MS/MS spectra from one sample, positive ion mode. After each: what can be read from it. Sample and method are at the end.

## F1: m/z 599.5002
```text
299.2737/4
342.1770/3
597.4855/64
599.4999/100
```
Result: The ion is C37H68NaO4+. This scan alone may not settle the call. Observed at 11.4 min.

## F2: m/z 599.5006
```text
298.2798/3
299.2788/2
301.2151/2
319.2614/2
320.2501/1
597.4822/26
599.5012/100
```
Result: Likely formula C37H68O4 ([M+Na]+, ion C37H68NaO4+). Observed at 11.5 min.

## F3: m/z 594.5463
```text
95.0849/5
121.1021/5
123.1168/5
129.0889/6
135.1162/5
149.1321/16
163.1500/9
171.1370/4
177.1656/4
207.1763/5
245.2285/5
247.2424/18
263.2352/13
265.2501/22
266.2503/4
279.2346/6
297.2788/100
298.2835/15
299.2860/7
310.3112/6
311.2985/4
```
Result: Likely formula C37H68O4 ([M+NH4]+, ion C37H72NO4+). This ion alone may not settle the call. Estimated probability 0.89. Observed at 11.5 min.
Peaks: 310.3112 C20H40NO+; 297.2788 C19H37O2+; 263.2352 C18H31O+; 247.2424 C18H31+; 171.1370 C10H19O2+; 149.1321 C11H17+; 135.1162 C10H15+; 123.1168 C9H15+; 95.0849 C7H11+

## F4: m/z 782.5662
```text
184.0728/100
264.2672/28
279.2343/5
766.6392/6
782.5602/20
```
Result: Likely formula C44H80NO8P ([M+H]+, ion C44H81NO8P+). Estimated probability 0.81. Observed at 11.6 min.
Peaks: 782.5602 C44H81NO8P+ (precursor); 264.2672 C18H34N+; 184.0728 C5H15NO4P+

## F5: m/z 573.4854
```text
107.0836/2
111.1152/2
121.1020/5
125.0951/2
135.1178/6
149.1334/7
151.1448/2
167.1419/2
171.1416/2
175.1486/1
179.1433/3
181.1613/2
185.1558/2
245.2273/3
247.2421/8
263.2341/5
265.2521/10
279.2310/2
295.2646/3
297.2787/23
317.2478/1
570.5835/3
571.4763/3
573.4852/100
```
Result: Formula: undetermined. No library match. Observed at 11.6 min.

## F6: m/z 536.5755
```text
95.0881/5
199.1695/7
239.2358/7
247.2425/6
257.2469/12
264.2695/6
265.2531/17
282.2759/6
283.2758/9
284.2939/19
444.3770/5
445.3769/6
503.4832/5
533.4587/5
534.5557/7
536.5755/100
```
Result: Best ion formula, uncertain: C36H74NO+. This scan alone may not settle the call. Observed at 11.7 min.

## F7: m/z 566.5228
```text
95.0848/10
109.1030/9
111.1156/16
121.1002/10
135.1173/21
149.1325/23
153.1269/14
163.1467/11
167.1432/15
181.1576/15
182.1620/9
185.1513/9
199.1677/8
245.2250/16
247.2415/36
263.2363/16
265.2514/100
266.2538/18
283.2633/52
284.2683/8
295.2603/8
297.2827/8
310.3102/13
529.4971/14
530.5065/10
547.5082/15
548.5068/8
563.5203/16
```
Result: Formula: undetermined. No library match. Observed at 11.9 min.

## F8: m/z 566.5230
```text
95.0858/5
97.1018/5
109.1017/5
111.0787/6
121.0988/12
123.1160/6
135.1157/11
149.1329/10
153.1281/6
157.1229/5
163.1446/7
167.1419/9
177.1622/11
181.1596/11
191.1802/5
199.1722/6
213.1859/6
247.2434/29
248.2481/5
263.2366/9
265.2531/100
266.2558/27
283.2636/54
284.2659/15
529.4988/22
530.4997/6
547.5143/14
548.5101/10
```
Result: Best ion formula, uncertain: C36H69O4+. What was isolated is the M+1 isotope of that ion. Estimated probability 0.82. Observed at 11.9 min.

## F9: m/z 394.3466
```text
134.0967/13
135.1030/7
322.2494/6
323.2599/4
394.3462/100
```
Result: [M+H]+ of C28H43N, probably DODPA, CC(C)(C)CC(C)(C)c1ccc(Nc2ccc(C(C)(C)CC(C)(C)C)cc2)cc1. Estimated probability 0.71. Observed at 12.1 min.
Possible structures for C28H43N [M+H]+ (probability): DODPA, CC(C)(C)CC(C)(C)c1ccc(Nc2ccc(C(C)(C)CC(C)(C)C)cc2)cc1 (0.71); CCCCCC(C)(C)c1ccc(Nc2ccc(C(C)(C)CCCCC)cc2)cc1 (0.12); CCC(C)(C)C(C)(C)c1ccc(Nc2ccc(C(C)(C)C(C)(C)CC)cc2)cc1 (0.04); something else (0.13)
Peaks: 394.3462 C28H44N+ (precursor); 323.2599 C23H33N+•; 134.0967 C9H12N+

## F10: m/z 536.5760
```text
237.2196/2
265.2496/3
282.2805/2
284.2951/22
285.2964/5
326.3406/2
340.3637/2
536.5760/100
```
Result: [M+H]+ of C36H73NO; a weak lead is N-octadecyloctadecanamide, CCCCCCCCCCCCCCCCCCNC(=O)CCCCCCCCCCCCCCCCC or something close to it. Estimated probability 0.67. Observed at 12.3 min.
Possible structures for C36H73NO [M+H]+ (probability): N-octadecyloctadecanamide, CCCCCCCCCCCCCCCCCCNC(=O)CCCCCCCCCCCCCCCCC (0.67); 16-methyl-N-(16-methylheptadecyl)heptadecanamide, CC(C)CCCCCCCCCCCCCCCNC(=O)CCCCCCCCCCCCCCC(C)C (0.04); something else (0.29)
Peaks: 536.5760 C36H74NO+ (precursor); 326.3406 C21H44NO+; 284.2951 C18H38NO+; 282.2805 C18H36NO+; 237.2196 C16H29O+

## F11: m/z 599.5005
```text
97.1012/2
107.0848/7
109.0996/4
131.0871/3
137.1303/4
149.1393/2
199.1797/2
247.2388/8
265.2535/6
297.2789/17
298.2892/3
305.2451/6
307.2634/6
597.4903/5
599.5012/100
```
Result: Best ion formula, uncertain: C39H67O4+. This scan alone may not settle the call. Estimated probability 0.76. Observed at 12.5 min.
Peaks: 599.5012 C39H67O4+ (precursor); 307.2634 C20H35O2+; 297.2789 C19H37O2+; 265.2535 C18H33O+; 107.0848 C8H11+; 97.1012 C7H13+

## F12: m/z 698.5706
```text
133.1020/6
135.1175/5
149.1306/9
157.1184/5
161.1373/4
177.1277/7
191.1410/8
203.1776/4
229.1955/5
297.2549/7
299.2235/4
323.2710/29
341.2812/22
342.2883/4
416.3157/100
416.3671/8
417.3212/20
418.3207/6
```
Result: [M+H]+ of C44H75NO5; a weak lead is CCCCCCCCC=CCCCCCCCC(=O)OC1CCC2(C)C(CCC3C2CCC2(C)C(C(C)CCC(=O)NCC(=O)O)CCC32)C1 or something close to it. Estimated probability 0.63. Observed at 12.6 min.
Possible structures for C44H75NO5 [M+H]+ (probability): CCCCCCCCC=CCCCCCCCC(=O)OC1CCC2(C)C(CCC3C2CCC2(C)C(C(C)CCC(=O)NCC(=O)O)CCC32)C1 (0.63); something else (0.37)
Peaks: 416.3157 C26H42NO3+; 323.2710 C24H35+; 229.1955 C17H25+; 177.1277 C12H17O+; 135.1175 C10H15+; 133.1020 C10H13+

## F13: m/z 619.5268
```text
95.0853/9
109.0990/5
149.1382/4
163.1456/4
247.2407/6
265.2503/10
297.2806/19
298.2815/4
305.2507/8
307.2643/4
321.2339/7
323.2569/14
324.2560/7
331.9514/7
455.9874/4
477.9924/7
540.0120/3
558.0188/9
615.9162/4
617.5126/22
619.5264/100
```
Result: Best ion formula, uncertain: C37H72NaO5+. This ion alone may not settle the call. Observed at 12.6 min.

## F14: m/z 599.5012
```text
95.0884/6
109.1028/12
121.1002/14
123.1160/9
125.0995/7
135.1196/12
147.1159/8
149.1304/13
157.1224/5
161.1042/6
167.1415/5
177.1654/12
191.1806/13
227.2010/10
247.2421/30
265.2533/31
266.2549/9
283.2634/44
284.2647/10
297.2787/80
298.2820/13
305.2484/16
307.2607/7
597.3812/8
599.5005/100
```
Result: Likely formula C37H68O4 ([M+Na]+, ion C37H68NaO4+). This scan alone may not settle the call. Estimated probability 0.89. Observed at 12.6 min.
Possible structures for C37H68O4 [M+Na]+ (probability): CCCCCC=CCC=CCCCCCCCC(=O)OC(C)COC(=O)CCCCCCCCCCCCCCC (0.11); [(Z)-octadec-9-enoyl]oxymethyl (Z)-octadec-9-enoate, CCCCCCCCC=CCCCCCCCC(=O)OCOC(=O)CCCCCCCC=CCCCCCCCC (0.03); 3-hexadecanoyloxypropyl (9Z,12Z)-octadeca-9,12-dienoate, CCCCCC=CCC=CCCCCCCCC(=O)OCCCOC(=O)CCCCCCCCCCCCCCC (0.03); something else (0.83)
Peaks: 599.5005 C37H68NaO4+ (precursor); 307.2607 C18H36NaO2+; 305.2484 C20H33O2+; 297.2787 C19H37O2+; 283.2634 C18H35O2+; 265.2533 C18H33O+; 247.2421 C18H31+; 227.2010 C14H27O2+; 167.1415 C9H20NaO+; 157.1224 C9H17O2+; 147.1159 C11H15+; 123.1160 C9H15+; 121.1002 C9H13+

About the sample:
Acquired on: maXis
Study design: Fecal samples from people with cystic fibrosis were profiled by LC-MS for GNPS analysis.
Run type: blank
Study: CF Fecal study
Tags: cystic fibrosis, fecal
Repository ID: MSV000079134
